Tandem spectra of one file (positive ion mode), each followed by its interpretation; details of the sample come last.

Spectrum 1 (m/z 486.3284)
(102.0562,2.0%) | (133.0836,4.8%) | (141.1127,2.2%) | (143.1067,100.0%) [C8H15O2+] | (144.0713,2.2%) | (144.1088,8.5%) | (166.0935,2.1%) | (183.1369,3.9%) | (184.1019,2.0%) | (217.1608,2.0%) | (247.1138,2.1%) | (271.1984,2.4%) | (275.1851,5.3%) | (349.0063,2.1%) | (441.0223,2.6%) | (452.8474,2.3%) | (469.3071,17.9%) | (470.3011,6.5%) | (486.3266,11.8%) [precursor]
Identity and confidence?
Tentative composition C22H48NO10+. This ion alone may not settle the call. Estimated probability 0.73. Eluted at 4.3 min.

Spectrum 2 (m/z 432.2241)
(99.0796,4.2%) [C6H11O+] | (104.9402,4.5%) | (129.0748,5.6%) | (131.0862,10.5%) [C10H11+] | (133.0624,6.6%) | (133.1033,7.1%) | (134.0827,4.9%) | (142.0797,4.7%) | (144.0759,4.9%) | (151.1149,3.9%) | (157.1078,11.5%) | (159.0826,4.4%) | (159.1169,7.9%) [C12H15+] | (175.1151,17.8%) | (177.1654,4.1%) | (193.1221,5.7%) [C12H17O2+] | (223.1604,5.0%) | (235.1335,100.0%) [C14H19O3+] | (235.7664,4.7%) | (236.1371,25.8%) | (237.1396,9.0%) | (248.9481,3.7%) | (275.0860,3.7%) | (295.1547,58.0%) [C16H23O5+] | (296.1562,18.0%) | (319.1886,3.7%) | (349.2009,5.2%) | (351.1825,5.1%) | (355.1727,4.7%) [C18H27O7+ (C2H7NO2 lost)] | (370.1825,4.7%) | (397.2119,3.7%) | (412.3178,19.8%) | (412.3481,8.0%) | (413.3262,14.0%) | (417.1912,4.4%) | (430.3358,6.9%)
Annotation?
The ion is C20H34NO9+. This scan alone may not settle the call. Estimated probability 0.90. Eluted at 4.3 min.

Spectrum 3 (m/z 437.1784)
(91.0527,3.0%) | (115.0507,2.2%) | (115.0720,1.4%) | (119.0820,2.3%) | (126.0893,1.4%) | (133.0839,1.9%) | (133.0995,1.6%) | (137.0574,1.5%) [C6H10NaO2+] | (143.1028,1.5%) | (147.0824,1.6%) | (157.1068,1.7%) | (159.1199,1.5%) | (175.1085,8.7%) [C10H16NaO+] | (176.1140,1.5%) | (235.1362,16.1%) | (236.1351,7.8%) | (237.1084,3.1%) [C11H18NaO4+] | (251.1393,1.6%) [C16H20NaO+] | (266.7925,1.8%) | (290.1490,1.4%) | (291.0449,1.5%) | (295.1509,2.4%) [C14H24NaO5+] | (299.1850,2.2%) [C16H27O5+] | (305.1307,1.6%) | (358.2023,1.7%) | (359.1723,3.3%) | (377.1060,2.4%) | (377.1553,18.5%) [C18H26NaO7+ (C2H4O2 lost)] | (378.1629,5.6%) [C18H27NaO7+•] | (396.9885,1.6%) | (399.0710,1.8%) | (414.1371,1.4%) | (421.2744,1.4%) | (435.2245,2.1%) | (435.3456,1.8%) | (437.1773,100.0%) [precursor]
Best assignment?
Tentative composition C20H30NaO9+. Estimated probability 0.83. Eluted at 4.4 min.

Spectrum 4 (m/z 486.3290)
(89.0603,7.1%) [C4H9O2+] | (133.0847,13.1%) [C6H13O3+] | (136.9749,4.0%) | (142.9459,3.1%) | (143.1066,100.0%) [C8H15O2+] | (144.1106,5.9%) | (166.0943,2.9%) | (171.1043,3.8%) | (176.0637,3.5%) | (177.1005,3.6%) | (179.0720,3.3%) | (219.1444,3.5%) | (221.1337,2.5%) | (229.0822,4.1%) | (267.1954,4.6%) [C16H27O3+] | (275.1903,5.9%) | (290.1698,3.4%) | (331.1644,3.0%) | (337.1770,3.1%) | (360.6559,3.1%) | (377.1572,4.2%) | (413.2870,4.6%) | (425.3788,4.3%) | (441.3113,4.0%) | (446.9743,2.9%) | (447.2099,2.6%) | (449.1411,4.6%) | (449.3172,3.1%) | (469.3007,36.5%) [C22H45O10+ (NH3 lost)] | (470.2984,9.3%) | (471.2507,2.9%) | (478.7820,3.4%) | (483.2488,2.8%) | (483.2993,3.3%) | (484.3358,2.9%) | (486.3289,35.8%) [precursor]
What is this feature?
Tentative composition C22H48NO10+. This ion alone may not settle the call. Estimated probability 0.60. Eluted at 4.4 min.

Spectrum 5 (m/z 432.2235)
(91.0548,7.9%) [C7H7+] | (97.0586,4.9%) | (112.0760,17.8%) [C6H10NO+] | (115.0524,4.7%) | (131.0863,10.3%) [C10H11+] | (132.0902,6.1%) | (133.0962,9.1%) | (141.0731,5.1%) | (155.0816,4.9%) | (155.1040,4.4%) | (157.1020,5.4%) | (175.0784,4.7%) | (175.1112,34.4%) [C12H15O+] | (235.1000,4.4%) | (235.1333,100.0%) [C14H19O3+] | (236.1392,20.9%) | (236.9170,5.8%) | (239.1050,4.9%) | (245.1365,7.5%) [C12H21O5+] | (251.1860,11.9%) [C12H27O5+] | (269.1221,6.3%) [C10H21O8+] | (295.1506,73.6%) | (296.1565,12.7%) | (310.8114,7.3%) | (352.2040,5.8%) | (355.1813,12.4%) | (357.2076,4.9%) | (357.2394,4.7%) | (360.9642,4.7%) | (409.1698,6.5%) | (411.8831,4.5%) | (412.3221,30.5%) | (413.3203,18.8%) | (427.9619,4.4%) | (429.2586,4.7%) | (430.3244,6.6%)
Identity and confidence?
Tentative composition C20H34NO9+. Estimated probability 0.63. Eluted at 4.4 min.

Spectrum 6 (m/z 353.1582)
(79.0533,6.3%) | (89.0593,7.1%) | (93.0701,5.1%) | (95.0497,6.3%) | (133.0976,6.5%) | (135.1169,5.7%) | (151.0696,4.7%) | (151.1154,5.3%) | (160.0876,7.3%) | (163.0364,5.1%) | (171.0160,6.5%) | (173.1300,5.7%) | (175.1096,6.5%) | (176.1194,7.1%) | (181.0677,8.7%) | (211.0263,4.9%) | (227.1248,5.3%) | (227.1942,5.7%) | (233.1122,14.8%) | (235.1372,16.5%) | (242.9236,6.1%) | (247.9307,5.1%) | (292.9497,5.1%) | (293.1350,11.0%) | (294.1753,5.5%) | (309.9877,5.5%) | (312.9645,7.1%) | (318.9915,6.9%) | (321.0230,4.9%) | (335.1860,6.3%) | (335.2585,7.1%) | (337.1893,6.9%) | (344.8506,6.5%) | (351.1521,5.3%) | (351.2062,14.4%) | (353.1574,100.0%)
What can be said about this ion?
Tentative composition C16H26NaO7+. This scan alone may not settle the call. Eluted at 4.4 min.

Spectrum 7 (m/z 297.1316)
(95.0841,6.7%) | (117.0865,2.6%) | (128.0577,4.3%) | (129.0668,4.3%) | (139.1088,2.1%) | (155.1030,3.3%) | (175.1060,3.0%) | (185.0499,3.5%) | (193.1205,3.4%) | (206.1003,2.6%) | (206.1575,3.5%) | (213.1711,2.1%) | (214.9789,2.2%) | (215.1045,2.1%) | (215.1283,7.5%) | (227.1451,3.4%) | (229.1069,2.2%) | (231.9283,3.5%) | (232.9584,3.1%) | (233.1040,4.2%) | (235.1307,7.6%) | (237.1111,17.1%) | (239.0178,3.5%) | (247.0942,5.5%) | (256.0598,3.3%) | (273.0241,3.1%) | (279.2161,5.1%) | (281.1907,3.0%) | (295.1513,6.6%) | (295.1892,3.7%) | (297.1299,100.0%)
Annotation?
Tentative composition C13H22NaO6+. This scan alone may not settle the call. Eluted at 4.4 min.

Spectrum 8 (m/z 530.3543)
(76.0829,4.7%) | (89.0581,4.6%) | (117.0624,4.0%) | (117.0922,3.9%) | (121.1017,4.2%) [C9H13+] | (123.1126,3.8%) | (136.0127,3.6%) | (143.1060,100.0%) [C8H15O2+] | (144.0779,4.8%) | (144.1062,8.9%) | (192.1332,4.7%) | (217.0918,5.2%) | (245.1181,4.3%) [C15H17O3+] | (253.1227,4.7%) [C17H17O2+] | (259.0818,3.9%) | (263.1006,3.8%) | (308.0681,4.3%) | (309.1881,4.8%) | (331.1572,3.9%) | (337.2256,3.9%) | (344.8336,5.1%) | (379.1938,4.6%) | (389.7629,4.8%) | (393.3913,3.9%) | (441.2963,4.8%) | (451.4319,4.0%) | (459.2955,3.9%) | (475.7811,3.9%) | (486.2414,4.3%) | (512.3254,4.0%) | (513.3218,22.7%) | (514.3270,5.0%) | (516.3256,4.6%) | (517.3276,4.7%) | (527.2128,4.3%) | (530.3552,51.8%) [precursor]
Annotation?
Tentatively CCCCCC(=O)OCCOCCOCCOCCOCCOCCOCCOCCOCCO (C24H48O11, [M+NH4]+). This scan alone may not settle the call. Estimated probability 0.67. Eluted at 4.4 min.
Candidates for C24H48O11 [M+NH4]+, with the chance of each: CCCCCC(=O)OCCOCCOCCOCCOCCOCCOCCOCCOCCO 0.67; something else 0.33

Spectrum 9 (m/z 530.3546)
(80.0559,2.8%) | (89.0591,4.9%) [C4H9O2+] | (91.0581,2.1%) | (111.0772,2.4%) | (116.0704,2.1%) | (133.0844,14.5%) | (143.1068,100.0%) [C8H15O2+] | (144.1114,8.6%) | (146.0896,2.2%) | (177.1149,2.5%) | (186.1185,2.7%) | (199.1238,2.1%) | (209.0935,2.1%) | (221.1469,3.1%) | (225.0769,2.2%) | (232.0643,2.2%) | (232.1683,2.7%) | (250.1351,2.4%) | (275.1852,4.1%) [C14H27O5+] | (293.1628,2.1%) | (309.1953,3.9%) | (318.0301,2.4%) | (319.2284,2.8%) | (353.2130,2.2%) | (381.2649,3.1%) | (400.7550,2.1%) | (446.9301,2.5%) | (485.2593,2.6%) | (493.3147,2.4%) | (513.3271,37.3%) [C24H49O11+ (NH3 lost)] | (514.3395,9.4%) | (527.6597,2.2%) | (528.6231,2.4%) | (530.3520,55.0%) [precursor]
Which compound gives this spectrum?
Tentatively CCCCCC(=O)OCCOCCOCCOCCOCCOCCOCCOCCOCCO (C24H48O11, [M+NH4]+). Likely class: Fatty Acyls. Estimated probability 0.69. Eluted at 4.4 min.
Candidates for C24H48O11 [M+NH4]+, with the chance of each: CCCCCC(=O)OCCOCCOCCOCCOCCOCCOCCOCCOCCO 0.69; something else 0.31

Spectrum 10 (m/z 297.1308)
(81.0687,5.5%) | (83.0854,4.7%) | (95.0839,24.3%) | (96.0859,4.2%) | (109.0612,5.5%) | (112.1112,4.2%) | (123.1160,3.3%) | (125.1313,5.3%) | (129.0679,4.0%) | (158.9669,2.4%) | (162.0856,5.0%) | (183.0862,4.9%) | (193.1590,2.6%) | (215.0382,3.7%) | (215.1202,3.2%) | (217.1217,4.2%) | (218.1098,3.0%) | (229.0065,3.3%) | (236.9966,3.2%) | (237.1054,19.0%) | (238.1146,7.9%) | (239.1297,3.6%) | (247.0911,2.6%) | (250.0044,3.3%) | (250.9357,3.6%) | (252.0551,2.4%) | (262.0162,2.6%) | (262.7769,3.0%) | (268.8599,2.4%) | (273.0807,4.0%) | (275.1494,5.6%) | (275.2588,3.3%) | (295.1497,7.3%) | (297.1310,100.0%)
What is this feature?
Tentative composition C13H22NaO6+. Eluted at 4.4 min.

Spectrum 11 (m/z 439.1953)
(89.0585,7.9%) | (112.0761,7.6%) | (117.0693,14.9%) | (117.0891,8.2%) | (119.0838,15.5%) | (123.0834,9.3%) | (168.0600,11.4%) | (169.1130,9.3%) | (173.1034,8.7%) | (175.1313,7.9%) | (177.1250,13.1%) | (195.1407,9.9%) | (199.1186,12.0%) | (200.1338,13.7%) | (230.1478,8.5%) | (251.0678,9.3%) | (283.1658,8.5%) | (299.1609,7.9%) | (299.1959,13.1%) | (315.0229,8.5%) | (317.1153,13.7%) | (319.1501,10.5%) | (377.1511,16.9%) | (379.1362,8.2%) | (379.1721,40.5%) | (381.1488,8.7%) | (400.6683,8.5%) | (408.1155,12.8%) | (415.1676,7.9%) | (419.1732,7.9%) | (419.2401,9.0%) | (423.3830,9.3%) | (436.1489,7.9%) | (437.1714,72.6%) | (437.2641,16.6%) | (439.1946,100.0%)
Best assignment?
Tentative composition C20H32NaO9+. This scan alone may not settle the call. Eluted at 4.4 min.

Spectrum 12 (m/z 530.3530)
(89.0613,7.8%) | (102.0672,3.6%) | (107.0831,2.6%) | (124.0794,3.5%) | (125.0924,2.5%) | (133.0619,2.5%) | (133.0875,18.8%) | (143.1057,100.0%) [C8H15O2+] | (144.1118,9.4%) | (177.1118,7.3%) [C8H17O4+] | (187.1335,2.7%) | (189.0836,2.8%) | (237.0721,3.0%) | (239.1245,2.8%) | (275.1887,10.7%) [C17H25NO2+•] | (276.1675,2.4%) | (285.9894,3.3%) | (297.1396,3.1%) | (319.2130,2.9%) | (325.0976,2.6%) | (325.8958,2.5%) | (341.1043,3.8%) | (351.1525,3.2%) | (381.2439,2.7%) | (422.2334,3.2%) | (451.2057,2.5%) | (492.2473,4.5%) | (498.3092,2.5%) | (500.0530,3.5%) | (512.3550,2.9%) | (513.3264,21.4%) [C24H49O11+ (NH3 lost)] | (513.6874,2.9%) | (513.8263,2.6%) | (514.3291,5.5%) | (527.7693,4.2%) | (530.3516,41.8%) [precursor]
Identity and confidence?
Tentatively CCCCCC(=O)OCCOCCOCCOCCOCCOCCOCCOCCOCCO (C24H48O11, [M+NH4]+). Estimated probability 0.69. Eluted at 4.4 min.
Candidates for C24H48O11 [M+NH4]+, with the chance of each: CCCCCC(=O)OCCOCCOCCOCCOCCOCCOCCOCCOCCO 0.69; something else 0.31

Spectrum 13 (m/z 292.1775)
(83.0847,3.2%) | (89.0574,3.6%) | (95.0854,100.0%) [C7H11+] | (111.1185,5.1%) | (127.0748,4.8%) [C7H11O2+] | (129.0749,7.4%) | (135.1178,5.3%) | (143.0861,3.8%) | (150.0298,4.2%) | (155.1059,18.4%) [C9H15O2+] | (156.1109,3.3%) | (167.1427,5.4%) [C11H19O+] | (173.0772,2.9%) | (174.0689,4.2%) | (205.0755,4.2%) | (213.1494,12.1%) [C12H21O3+ (CH5NO3 lost)] | (215.0828,2.7%) | (215.1290,73.1%) | (216.1335,5.0%) | (217.8732,3.5%) | (222.1103,4.8%) | (233.1240,4.7%) | (263.1068,6.5%) | (271.0178,3.8%) | (275.2635,4.1%) | (278.0537,4.5%)
Best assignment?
C13H26NO6+; most likely C13H22O6 as [M+NH4]+. No structure assigned. This scan alone may not settle the call. Estimated probability 0.75. Eluted at 4.4 min.

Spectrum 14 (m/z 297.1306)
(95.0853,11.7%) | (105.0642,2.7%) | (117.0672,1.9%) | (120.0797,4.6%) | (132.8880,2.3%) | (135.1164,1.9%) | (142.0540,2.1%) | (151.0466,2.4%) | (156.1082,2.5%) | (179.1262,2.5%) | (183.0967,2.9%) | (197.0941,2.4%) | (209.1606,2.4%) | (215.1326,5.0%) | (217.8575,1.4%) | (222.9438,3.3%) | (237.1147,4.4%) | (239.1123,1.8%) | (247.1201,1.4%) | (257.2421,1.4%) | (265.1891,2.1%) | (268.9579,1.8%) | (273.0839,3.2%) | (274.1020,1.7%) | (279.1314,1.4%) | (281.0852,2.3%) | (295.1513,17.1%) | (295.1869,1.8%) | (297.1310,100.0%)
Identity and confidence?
Mass differences fit C6H12O6 to 117.0672. Fragments with one fitting formula: 135.1164 C10H15+, 120.0797 C8H10N+, 95.0853 C7H11+. Formula: undetermined. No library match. Eluted at 4.4 min.

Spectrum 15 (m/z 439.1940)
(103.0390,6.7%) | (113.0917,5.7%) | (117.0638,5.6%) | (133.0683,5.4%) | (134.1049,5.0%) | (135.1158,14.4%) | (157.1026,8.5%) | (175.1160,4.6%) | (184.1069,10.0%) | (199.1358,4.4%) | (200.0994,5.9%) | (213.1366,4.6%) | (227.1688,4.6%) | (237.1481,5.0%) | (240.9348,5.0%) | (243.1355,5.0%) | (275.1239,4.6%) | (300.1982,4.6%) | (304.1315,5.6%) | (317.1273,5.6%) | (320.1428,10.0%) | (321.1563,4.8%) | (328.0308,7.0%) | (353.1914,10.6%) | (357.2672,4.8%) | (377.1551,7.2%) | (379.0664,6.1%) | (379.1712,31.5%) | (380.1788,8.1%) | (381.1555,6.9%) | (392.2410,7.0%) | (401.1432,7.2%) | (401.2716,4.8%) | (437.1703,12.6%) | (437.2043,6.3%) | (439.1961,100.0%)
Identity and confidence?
Tentative composition C20H32NaO9+. Eluted at 4.4 min.

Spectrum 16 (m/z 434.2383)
(92.0561,9.8%) | (119.0857,45.9%) [C9H11+] | (120.0840,8.9%) | (121.1074,10.4%) | (124.0812,14.1%) | (142.0663,8.9%) | (147.0535,12.2%) | (159.1183,31.2%) | (168.1079,11.9%) | (171.1393,8.3%) | (177.1347,8.9%) | (183.1030,26.0%) [C13H13N+•] | (187.8438,8.3%) | (195.1399,17.7%) | (212.1270,8.3%) [C11H18NO3+] | (225.1349,8.9%) | (227.1312,11.6%) [C15H17NO+•] | (232.1882,11.3%) | (233.0352,9.8%) | (235.0491,8.6%) | (235.0912,10.7%) | (235.1382,17.4%) | (236.1137,8.3%) [C9H18NO6+] | (237.1490,58.1%) [C14H21O3+] | (238.1465,9.2%) | (240.1693,8.9%) | (255.1632,8.3%) | (295.1242,10.7%) | (297.1693,100.0%) [C16H25O5+] | (313.1707,11.3%) | (357.1925,70.3%) | (358.1974,25.7%) | (371.1133,11.6%) | (377.1571,15.9%) | (378.7411,12.2%) | (432.2624,12.2%)
What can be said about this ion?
Tentative composition C20H36NO9+. This scan alone may not settle the call. Estimated probability 0.78. Eluted at 4.4 min.

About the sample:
Organism or sample type: Homo sapiens
Acquired on: maXis
Preparation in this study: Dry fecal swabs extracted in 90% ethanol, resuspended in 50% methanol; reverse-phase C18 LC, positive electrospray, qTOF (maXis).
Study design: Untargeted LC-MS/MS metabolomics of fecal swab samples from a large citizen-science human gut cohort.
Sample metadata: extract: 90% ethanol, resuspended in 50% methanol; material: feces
Project: AmericanGut3K dataset
Tags: Fecal
Accession: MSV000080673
